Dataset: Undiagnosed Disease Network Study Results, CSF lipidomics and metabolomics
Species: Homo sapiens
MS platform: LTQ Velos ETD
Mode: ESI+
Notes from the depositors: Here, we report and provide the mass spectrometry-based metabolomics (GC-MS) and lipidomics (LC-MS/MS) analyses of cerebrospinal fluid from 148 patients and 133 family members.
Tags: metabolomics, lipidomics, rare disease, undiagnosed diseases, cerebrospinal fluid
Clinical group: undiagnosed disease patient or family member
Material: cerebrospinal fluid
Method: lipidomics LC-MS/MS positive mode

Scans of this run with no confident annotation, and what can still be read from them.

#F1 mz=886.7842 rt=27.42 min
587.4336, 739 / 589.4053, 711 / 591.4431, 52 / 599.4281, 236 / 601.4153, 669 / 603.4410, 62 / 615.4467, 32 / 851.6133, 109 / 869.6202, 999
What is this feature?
Ion formula C56H104NO6+; adduct and structure open. This scan alone may not settle the call. Some main peaks are unassigned, so the spectrum may be mixed.

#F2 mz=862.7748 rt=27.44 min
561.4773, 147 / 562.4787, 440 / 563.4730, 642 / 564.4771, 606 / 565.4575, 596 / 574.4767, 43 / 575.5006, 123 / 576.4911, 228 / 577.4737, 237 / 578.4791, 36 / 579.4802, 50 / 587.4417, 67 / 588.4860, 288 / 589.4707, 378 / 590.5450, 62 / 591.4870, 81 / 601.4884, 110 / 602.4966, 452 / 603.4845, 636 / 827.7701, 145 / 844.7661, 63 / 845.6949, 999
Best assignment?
Ion formula C54H102NO6+; adduct and structure open. What was isolated is the M+2 isotope of that ion.

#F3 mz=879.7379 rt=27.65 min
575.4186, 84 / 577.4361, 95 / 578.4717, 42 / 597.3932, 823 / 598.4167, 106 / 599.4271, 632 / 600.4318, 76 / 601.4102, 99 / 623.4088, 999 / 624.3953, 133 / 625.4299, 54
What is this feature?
Ion formula C55H100NaO6+; adduct and structure open. This scan alone may not settle the call.
